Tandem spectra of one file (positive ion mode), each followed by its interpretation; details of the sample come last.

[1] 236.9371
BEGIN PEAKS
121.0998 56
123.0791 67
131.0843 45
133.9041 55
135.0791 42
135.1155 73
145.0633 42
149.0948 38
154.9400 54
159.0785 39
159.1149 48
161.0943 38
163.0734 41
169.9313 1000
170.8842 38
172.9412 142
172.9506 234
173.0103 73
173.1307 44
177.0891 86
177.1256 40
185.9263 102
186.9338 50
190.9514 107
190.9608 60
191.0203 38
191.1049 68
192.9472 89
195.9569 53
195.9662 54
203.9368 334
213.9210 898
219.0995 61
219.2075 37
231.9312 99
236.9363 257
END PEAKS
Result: Reads as inorganic or metal-containing ion. Estimated probability 0.80. Retention 0.5 min.

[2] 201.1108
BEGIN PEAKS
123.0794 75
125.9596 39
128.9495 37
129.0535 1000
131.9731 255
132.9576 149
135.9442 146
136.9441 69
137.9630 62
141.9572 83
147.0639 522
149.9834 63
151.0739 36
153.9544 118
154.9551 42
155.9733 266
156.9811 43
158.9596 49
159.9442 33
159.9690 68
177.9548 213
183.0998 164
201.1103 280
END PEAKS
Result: C10H17O4+; most likely C10H16O4 as [M+H]+. No structure assigned. Estimated probability 0.86. Retention 0.5 min.
Peak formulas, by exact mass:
  123.0794 = C8H11O+ (loss of C2H6O3)
  129.0535 = C6H9O3+ (loss of C4H8O)
  147.0639 = C6H11O4+ (loss of C4H6)
  183.0998 = C10H15O3+ (loss of H2O)
  201.1103 = C10H17O4+ precursor

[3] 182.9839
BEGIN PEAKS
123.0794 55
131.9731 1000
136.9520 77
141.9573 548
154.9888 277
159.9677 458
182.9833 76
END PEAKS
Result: Reads as inorganic or metal-containing ion. Estimated probability 0.80. Retention 0.5 min.

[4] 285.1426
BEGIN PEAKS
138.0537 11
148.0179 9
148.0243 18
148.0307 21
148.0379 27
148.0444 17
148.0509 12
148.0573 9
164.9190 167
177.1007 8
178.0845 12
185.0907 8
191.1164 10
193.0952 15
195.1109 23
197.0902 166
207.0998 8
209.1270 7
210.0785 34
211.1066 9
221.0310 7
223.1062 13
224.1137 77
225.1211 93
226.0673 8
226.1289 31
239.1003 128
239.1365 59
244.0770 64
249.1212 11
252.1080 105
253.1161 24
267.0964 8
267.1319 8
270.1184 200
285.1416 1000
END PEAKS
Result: [M+H]+ of C13H20N2O5, probably Palythene, CC=CNC1=C(OC)C(=NCC(=O)O)CC(O)(CO)C1. Likely class: Carboxylic acids and derivatives. Estimated probability 0.73. Retention 0.7 min.
Possible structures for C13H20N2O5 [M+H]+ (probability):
  Palythene, CC=CNC1=C(OC)C(=NCC(=O)O)CC(O)(CO)C1: 0.73
  not listed: 0.27
Peak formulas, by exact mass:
  138.0537 = C7H8NO2+ (loss of C6H13NO3)
  148.0379 = C8H6NO2+ (loss of C5H15NO3)
  177.1007 = C10H13N2O+ (loss of C3H8O4)
  178.0845 = C10H12NO2+ (loss of C3H9NO3)
  191.1164 = C11H15N2O+ (loss of C2H6O4)
  193.0952 = C10H13N2O2+ (loss of C3H8O3)
  195.1109 = C10H15N2O2+ (loss of C3H6O3)
  197.0902 = C9H13N2O3+ (loss of C4H8O2)
  211.1066 = C10H15N2O3+ (loss of C3H6O2)
  223.1062 = C11H15N2O3+ (loss of C2H6O2)
  224.1137 = C11H16N2O3+•
  225.1211 = C11H17N2O3+ (loss of C2H4O2)
  226.1289 = C11H18N2O3+•
  239.1003 = C11H15N2O4+ (loss of C2H6O)
  239.1365 = C12H19N2O3+ (loss of CH2O2)
  249.1212 = C13H17N2O3+ (loss of 2 H2O)
  252.1080 = C12H16N2O4+•
  253.1161 = C12H17N2O4+ (loss of CH4O)
  270.1184 = C12H18N2O5+•
  285.1416 = C13H21N2O5+ precursor

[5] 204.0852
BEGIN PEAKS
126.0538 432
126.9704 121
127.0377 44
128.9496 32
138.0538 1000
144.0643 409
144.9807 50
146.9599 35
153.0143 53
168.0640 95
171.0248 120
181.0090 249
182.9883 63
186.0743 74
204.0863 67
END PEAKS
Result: C8H14NO5+; most likely C8H13NO5 as [M+H]+. No structure assigned. A better scan would help confirm this. Estimated probability 0.87. Retention 0.8 min.
Peak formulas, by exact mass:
  126.0538 = C6H8NO2+ (loss of C2H6O3)
  127.0377 = C6H7O3+ (loss of C2H7NO2)
  138.0538 = C7H8NO2+ (loss of CH6O3)
  144.0643 = C6H10NO3+ (loss of C2H4O2)
  168.0640 = C8H10NO3+ (loss of 2 H2O)
  186.0743 = C8H12NO4+ (loss of H2O)
  204.0863 = C8H14NO5+ precursor

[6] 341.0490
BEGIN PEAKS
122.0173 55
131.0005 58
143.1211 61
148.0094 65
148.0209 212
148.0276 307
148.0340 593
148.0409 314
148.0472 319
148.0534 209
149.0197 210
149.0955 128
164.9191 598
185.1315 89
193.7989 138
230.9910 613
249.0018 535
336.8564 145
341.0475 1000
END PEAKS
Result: Best ion formula, uncertain: C9H18NaO10S+. Another ion of the same compound would help confirm this. Retention 0.8 min.

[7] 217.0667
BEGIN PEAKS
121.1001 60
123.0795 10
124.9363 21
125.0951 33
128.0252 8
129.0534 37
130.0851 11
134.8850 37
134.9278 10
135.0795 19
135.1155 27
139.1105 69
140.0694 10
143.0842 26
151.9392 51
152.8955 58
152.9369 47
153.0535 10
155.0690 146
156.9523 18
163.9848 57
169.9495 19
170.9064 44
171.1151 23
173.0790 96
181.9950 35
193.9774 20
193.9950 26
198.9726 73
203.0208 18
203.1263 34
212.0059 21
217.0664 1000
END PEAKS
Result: Best ion formula, uncertain: C7H14NaO6+. The call may need more than this one scan. Retention 0.8 min.

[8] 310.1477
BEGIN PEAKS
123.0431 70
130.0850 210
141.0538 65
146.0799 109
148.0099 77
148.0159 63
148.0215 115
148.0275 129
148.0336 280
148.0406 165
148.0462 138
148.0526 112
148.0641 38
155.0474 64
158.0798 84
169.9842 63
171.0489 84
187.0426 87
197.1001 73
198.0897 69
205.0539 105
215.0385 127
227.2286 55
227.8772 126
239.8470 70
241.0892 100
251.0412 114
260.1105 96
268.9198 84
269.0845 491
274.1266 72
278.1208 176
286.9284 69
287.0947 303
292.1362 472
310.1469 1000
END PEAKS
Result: Best ion formula, uncertain: C12H24NO8+. A better scan would help confirm this. Retention 0.8 min.

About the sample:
Listed for the study as a whole: Synechococcus, environmental samples
Acquired on: Orbitrap Fusion
Preparation in this study: Solid-phase extraction (PPL) of marine DOM; LC-MS/MS in positive mode on an Orbitrap Fusion.
Material: algal extract diluted in marine DOM
Method: positive mode MS2, Orbitrap Fusion
Title: DOM Interlab-LCMS 2021 - lab20
Keywords: DOM, Inter-Lab study
